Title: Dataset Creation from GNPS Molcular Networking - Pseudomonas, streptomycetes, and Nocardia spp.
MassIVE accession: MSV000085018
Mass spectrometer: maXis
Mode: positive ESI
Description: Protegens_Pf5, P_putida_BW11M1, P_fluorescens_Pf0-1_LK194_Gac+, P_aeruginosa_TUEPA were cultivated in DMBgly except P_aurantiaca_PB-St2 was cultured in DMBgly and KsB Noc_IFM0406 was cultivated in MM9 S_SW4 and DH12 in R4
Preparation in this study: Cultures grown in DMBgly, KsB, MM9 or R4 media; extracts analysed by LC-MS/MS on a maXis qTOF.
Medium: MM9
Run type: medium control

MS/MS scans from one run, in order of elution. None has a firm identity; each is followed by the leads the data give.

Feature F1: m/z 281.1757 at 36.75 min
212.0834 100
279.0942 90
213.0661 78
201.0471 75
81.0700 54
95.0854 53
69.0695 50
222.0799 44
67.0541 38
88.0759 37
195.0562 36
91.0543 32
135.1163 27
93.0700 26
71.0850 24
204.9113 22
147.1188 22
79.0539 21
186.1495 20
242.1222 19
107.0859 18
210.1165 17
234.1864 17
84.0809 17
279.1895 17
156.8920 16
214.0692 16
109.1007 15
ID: Losses from the precursor: C6H10O4 to 135.1163. By mass alone: 109.1007 C8H13+, 107.0859 C8H11+, 95.0854 C7H11+, 93.0700 C7H9+, 91.0543 C7H7+, 88.0759 C4H10NO+, 84.0809 C5H10N+, 81.0700 C6H9+, 79.0539 C6H7+, 71.0850 C5H11+, 69.0695 C5H9+, 67.0541 C5H7+. Possible markers: 91.0543 (benzyl or tropylium), 84.0809 (lysine or pipecolate immonium).

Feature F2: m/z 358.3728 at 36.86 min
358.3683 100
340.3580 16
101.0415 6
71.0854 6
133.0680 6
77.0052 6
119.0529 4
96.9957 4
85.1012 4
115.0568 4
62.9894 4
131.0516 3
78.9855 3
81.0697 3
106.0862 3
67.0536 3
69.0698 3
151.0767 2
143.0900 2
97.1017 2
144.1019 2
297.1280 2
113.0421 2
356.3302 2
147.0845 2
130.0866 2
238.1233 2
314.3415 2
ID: Losses from the precursor: H2O to 340.3580. By mass alone: 144.1019 C7H14NO2+, 130.0866 C6H12NO2+, 106.0862 C4H12NO2+, 97.1017 C7H13+, 85.1012 C6H13+, 81.0697 C6H9+, 71.0854 C5H11+, 69.0698 C5H9+.

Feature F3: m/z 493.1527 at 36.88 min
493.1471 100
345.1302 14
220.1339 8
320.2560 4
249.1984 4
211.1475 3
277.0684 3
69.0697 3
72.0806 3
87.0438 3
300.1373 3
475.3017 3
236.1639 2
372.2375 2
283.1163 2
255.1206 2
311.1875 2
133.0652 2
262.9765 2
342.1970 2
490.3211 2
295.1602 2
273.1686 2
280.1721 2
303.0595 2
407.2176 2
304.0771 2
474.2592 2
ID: By mass alone: 87.0438 C4H7O2+, 72.0806 C4H10N+, 69.0697 C5H9+.

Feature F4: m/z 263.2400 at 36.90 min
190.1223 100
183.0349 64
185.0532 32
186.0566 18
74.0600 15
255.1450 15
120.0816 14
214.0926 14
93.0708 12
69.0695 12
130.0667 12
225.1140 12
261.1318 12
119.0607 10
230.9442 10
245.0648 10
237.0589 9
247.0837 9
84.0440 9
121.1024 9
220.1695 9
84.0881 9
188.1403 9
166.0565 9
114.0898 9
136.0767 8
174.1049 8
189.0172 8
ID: Unknown.

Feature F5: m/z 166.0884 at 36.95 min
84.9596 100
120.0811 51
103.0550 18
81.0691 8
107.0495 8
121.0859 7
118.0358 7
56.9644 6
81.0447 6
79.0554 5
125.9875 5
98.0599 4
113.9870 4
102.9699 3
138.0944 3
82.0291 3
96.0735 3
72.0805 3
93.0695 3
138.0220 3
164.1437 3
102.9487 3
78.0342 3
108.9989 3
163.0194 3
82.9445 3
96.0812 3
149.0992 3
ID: Losses from the precursor: CH2O2 to 120.0811. By mass alone: 120.0811 C8H10N+, 107.0495 C7H7O+. Possible markers: 120.0811 (phenylalanine immonium).

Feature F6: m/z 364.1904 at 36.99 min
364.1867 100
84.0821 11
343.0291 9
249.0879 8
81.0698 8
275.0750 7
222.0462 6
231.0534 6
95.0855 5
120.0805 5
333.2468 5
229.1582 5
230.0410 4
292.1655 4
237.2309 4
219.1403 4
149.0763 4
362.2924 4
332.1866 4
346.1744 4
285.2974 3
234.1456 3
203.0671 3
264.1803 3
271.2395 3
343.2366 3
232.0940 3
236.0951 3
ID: Best ion formula, uncertain: C18H26N3O5+. This spectrum alone may not be enough to confirm it.

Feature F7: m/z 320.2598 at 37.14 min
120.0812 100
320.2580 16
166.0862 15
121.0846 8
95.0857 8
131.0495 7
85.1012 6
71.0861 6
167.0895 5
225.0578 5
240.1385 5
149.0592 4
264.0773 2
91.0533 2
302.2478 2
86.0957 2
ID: By mass alone: 120.0812 C8H10N+, 95.0857 C7H11+, 85.1012 C6H13+, 71.0861 C5H11+. Possible markers: 120.0812 (phenylalanine immonium).

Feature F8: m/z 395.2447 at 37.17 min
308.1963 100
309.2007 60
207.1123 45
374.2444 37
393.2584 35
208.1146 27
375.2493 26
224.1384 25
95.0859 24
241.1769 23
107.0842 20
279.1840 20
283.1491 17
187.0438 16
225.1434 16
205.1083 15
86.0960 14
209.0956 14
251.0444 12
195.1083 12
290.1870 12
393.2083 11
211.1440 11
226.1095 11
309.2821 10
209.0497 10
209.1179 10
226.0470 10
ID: By mass alone: 95.0859 C7H11+, 86.0960 C5H12N+.

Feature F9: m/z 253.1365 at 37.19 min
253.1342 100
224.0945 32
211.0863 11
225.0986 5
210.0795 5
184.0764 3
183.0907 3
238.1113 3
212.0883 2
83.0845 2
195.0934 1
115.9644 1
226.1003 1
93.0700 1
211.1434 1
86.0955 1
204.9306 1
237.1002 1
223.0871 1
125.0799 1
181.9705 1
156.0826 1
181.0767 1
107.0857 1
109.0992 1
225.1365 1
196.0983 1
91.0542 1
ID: Losses from the precursor: C3H6 to 211.0863. Formula candidates: C16H17N2O+ (51% of fragment height). Top candidate: [M+H]+ of C16H16N2O. If C16H17N2O+: assigned ions: 211.0863 C13H11N2O+, 184.0764 C12H10NO+.

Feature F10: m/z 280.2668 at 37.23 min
95.0857 100 C7H11+
81.0697 100 C6H9+
69.0696 65 C5H9+
83.0853 55 C6H11+
67.0541 51 C5H7+
109.1014 50 C8H13+
97.1010 39 C7H13+
91.0543 23 C7H7+
93.0699 20 C7H9+
123.1165 20 C9H15+
241.1781 19
107.0853 18 C8H11+
119.0856 18 C9H11+
79.0543 17 C6H7+
71.0853 16 C5H11+
133.1017 14 C10H13+
97.0645 13 C6H9O+
245.2289 13
121.1013 13 C9H13+
105.0699 12 C8H9+
114.0919 12 C6H12NO+
147.1173 12 C11H15+
201.0462 11
100.0757 11 C5H10NO+
263.2372 10 C18H31O+ (NH3 lost)
135.1174 9 C10H15+
86.0596 9 C4H8NO+
84.0808 9 C5H10N+
ID: Ion formula C18H34NO+; adduct and structure open. Likely class: Fatty Acyls. (p = 1.00)

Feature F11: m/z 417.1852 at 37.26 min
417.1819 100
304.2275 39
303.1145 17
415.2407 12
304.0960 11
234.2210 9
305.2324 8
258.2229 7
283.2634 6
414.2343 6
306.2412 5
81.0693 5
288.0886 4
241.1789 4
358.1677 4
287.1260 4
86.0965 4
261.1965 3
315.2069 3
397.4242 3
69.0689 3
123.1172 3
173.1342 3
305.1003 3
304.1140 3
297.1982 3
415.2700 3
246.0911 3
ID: By mass alone: 123.1172 C9H15+, 86.0965 C5H12N+, 81.0693 C6H9+.

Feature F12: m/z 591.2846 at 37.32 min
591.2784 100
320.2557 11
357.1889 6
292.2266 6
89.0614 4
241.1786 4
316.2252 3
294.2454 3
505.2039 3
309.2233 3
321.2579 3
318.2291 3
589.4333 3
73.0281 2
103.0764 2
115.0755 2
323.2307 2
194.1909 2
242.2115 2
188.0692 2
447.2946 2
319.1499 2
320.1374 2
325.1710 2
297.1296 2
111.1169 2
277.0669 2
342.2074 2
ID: By mass alone: 115.0755 C6H11O2+, 111.1169 C8H15+, 73.0281 C3H5O2+.

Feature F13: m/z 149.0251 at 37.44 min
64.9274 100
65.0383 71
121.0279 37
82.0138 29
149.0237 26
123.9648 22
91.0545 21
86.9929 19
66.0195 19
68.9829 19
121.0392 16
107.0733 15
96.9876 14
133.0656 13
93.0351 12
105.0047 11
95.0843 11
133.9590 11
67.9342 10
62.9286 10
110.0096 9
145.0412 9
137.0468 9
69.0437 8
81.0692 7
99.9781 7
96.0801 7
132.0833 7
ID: Best ion formula, uncertain: C8H5O3+. Some main peaks are unassigned, so the spectrum may be mixed.

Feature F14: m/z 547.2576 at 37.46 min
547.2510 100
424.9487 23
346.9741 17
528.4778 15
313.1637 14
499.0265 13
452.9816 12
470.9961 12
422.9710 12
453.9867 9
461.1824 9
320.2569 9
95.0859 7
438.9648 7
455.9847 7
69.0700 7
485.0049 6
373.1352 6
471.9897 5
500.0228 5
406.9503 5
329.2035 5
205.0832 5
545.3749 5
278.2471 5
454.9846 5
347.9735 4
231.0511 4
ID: By mass alone: 95.0859 C7H11+, 69.0700 C5H9+.

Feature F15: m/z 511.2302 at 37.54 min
393.1464 100 C20H26O6P+
119.0857 88 C9H11+
215.0470 80 C9H12O4P+
433.1782 34 C23H30O6P+ (C6H6 lost)
275.0680 33 C11H16O6P+
333.1256 27 C18H22O4P+
315.1004 26 C14H20O6P+
394.1508 25
83.0488 18 C5H7O+
293.0949 14 C15H18O4P+
101.0594 10 C5H9O2+
175.0153 9 C6H8O4P+
434.1815 9
91.0544 8 C7H7+
216.0511 8
511.2232 8 C29H36O6P+ precursor
71.0494 7 C4H7O+
334.1279 6
227.0478 5 C10H12O4P+
120.0891 4
395.1509 4
255.0789 4
294.2409 3
316.1020 3
187.0152 3
241.1783 3
294.0950 3
181.0257 3
ID: Best ion formula, uncertain: C29H36O6P+. (p = 0.78).
Chance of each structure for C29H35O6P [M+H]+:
  0.10 CC(C)(c1ccccc1)c1ccc(OP2(=O)OCC(CO)(CO)CO2)c(C(C)(C)c2ccccc2)c1 (in silico)
  0.90 none of these
